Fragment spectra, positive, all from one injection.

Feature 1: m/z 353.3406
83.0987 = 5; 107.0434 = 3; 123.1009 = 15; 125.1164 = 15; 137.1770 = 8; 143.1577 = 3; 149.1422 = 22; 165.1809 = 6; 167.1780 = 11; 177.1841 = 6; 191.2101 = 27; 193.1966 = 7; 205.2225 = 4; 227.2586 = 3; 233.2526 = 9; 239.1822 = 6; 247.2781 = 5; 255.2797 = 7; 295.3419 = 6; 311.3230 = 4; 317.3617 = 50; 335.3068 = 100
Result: The ion is C23H45O2+. A better scan would help confirm this. Some main peaks are unassigned, so the spectrum may be mixed. tR 34.7 min.

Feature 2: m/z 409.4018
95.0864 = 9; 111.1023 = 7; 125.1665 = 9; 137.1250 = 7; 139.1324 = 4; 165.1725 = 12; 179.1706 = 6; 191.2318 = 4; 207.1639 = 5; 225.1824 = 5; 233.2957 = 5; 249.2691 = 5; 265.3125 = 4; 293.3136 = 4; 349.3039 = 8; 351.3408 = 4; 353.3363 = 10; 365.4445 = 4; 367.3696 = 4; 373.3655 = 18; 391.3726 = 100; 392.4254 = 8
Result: The ion is C27H53O2+. A better scan would help confirm this. Some main peaks are unassigned, so the spectrum may be mixed. tR 35.5 min.

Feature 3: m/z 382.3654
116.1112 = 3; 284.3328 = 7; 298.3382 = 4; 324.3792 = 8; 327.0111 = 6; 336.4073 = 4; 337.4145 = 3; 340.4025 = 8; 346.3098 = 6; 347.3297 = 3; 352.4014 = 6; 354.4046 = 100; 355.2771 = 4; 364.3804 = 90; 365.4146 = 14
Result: The ion is C24H48NO2+. A better scan would help confirm this. Some main peaks are unassigned, so the spectrum may be mixed. tR 35.3 min.

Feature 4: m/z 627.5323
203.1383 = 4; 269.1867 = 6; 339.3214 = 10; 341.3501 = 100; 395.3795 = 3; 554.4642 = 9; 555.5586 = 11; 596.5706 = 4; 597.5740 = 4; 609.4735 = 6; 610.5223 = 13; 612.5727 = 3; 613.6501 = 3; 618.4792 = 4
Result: The ion is C41H71O4+. A better scan would help confirm this. Some main peaks are unassigned, so the spectrum may be mixed. tR 34.6 min.

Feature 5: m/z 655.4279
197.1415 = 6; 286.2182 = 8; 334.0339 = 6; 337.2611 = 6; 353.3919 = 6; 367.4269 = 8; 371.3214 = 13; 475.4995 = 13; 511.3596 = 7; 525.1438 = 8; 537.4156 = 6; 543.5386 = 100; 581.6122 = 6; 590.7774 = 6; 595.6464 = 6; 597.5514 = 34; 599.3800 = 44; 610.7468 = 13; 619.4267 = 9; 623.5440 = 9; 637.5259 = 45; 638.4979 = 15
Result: Ion formula probably C38H59N2O7+. Another ion of the same compound would help confirm this. tR 35.9 min.

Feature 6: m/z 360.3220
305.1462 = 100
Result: The ion is C22H43NNaO+. Another ion of the same compound would help confirm this. Some main peaks are unassigned, so the spectrum may be mixed. tR 35.6 min.

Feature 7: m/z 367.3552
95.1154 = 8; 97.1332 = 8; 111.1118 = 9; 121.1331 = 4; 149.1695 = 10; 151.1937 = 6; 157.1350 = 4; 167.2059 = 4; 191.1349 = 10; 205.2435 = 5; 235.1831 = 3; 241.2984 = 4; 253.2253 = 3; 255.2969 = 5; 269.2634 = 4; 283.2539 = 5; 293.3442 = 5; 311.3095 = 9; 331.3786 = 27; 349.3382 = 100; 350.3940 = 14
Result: Ion formula probably C24H47O2+. Some main peaks are unassigned, so the spectrum may be mixed. tR 35.3 min.

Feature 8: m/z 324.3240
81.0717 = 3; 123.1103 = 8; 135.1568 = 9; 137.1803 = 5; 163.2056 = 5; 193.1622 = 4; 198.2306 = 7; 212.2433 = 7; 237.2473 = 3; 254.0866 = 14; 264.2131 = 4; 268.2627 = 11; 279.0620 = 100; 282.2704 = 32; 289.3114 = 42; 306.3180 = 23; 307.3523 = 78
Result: Ion formula probably C21H42NO+. A better scan would help confirm this. tR 34.6 min.

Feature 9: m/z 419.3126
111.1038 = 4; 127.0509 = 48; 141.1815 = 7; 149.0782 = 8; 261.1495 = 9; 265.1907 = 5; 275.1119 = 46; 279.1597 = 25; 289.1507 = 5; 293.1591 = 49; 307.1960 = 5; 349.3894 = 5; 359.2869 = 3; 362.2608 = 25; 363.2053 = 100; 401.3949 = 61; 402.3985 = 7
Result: Ion formula probably C26H43O4+. A better scan would help confirm this. Some main peaks are unassigned, so the spectrum may be mixed. tR 35.2 min.

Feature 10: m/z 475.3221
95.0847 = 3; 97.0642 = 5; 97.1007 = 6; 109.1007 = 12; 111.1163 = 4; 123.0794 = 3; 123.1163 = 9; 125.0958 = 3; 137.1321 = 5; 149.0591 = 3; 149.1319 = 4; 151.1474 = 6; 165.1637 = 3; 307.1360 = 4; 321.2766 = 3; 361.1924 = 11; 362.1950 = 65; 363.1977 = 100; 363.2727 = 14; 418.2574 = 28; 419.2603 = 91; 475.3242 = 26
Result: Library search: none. No confident formula. Mass differences fit C4H8 to 419.2603. Low-mass fragments fit 151.1474 C11H19+, 123.1163 C9H15+, 109.1007 C8H13+, 97.1007 C7H13+. tR 35.0 min.

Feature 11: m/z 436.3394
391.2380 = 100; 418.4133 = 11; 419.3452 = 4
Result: Ion formula probably C26H46NO4+. A better scan would help confirm this. Some main peaks are unassigned, so the spectrum may be mixed. tR 35.2 min.

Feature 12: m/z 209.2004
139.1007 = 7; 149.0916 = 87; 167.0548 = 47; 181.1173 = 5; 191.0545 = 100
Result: The ion is C13H25N2+. A better scan would help confirm this. Some main peaks are unassigned, so the spectrum may be mixed. tR 34.5 min.

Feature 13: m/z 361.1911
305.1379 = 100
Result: Ion formula probably C21H30O3P+. A better scan would help confirm this. Some main peaks are unassigned, so the spectrum may be mixed. tR 34.9 min.

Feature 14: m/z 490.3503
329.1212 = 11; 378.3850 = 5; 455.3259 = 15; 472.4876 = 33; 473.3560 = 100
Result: Ion formula probably C29H48NO5+. A better scan would help confirm this. Some main peaks are unassigned, so the spectrum may be mixed. tR 34.5 min.

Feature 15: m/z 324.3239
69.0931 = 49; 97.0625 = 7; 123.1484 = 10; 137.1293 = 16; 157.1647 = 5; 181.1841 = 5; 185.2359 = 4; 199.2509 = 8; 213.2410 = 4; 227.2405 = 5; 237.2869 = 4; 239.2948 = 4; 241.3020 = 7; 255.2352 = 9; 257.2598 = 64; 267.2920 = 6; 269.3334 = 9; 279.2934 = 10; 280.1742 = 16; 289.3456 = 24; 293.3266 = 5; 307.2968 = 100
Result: The ion is C21H42NO+. A better scan would help confirm this. tR 35.6 min.

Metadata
Species: Homo sapiens
Acquired on: LTQ Orbitrap Velos
Preparation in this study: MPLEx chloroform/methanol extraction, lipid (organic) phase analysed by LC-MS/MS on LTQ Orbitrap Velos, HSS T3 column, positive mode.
Run details: method: lipidomics, positive mode, HSS T3 column, LTQ Orbitrap Velos; treatment: icMERS-CoV infection; extract: MPLEx chloroform phase (lipids); time: 12 h; material: primary human microvascular endothelial cells
Title: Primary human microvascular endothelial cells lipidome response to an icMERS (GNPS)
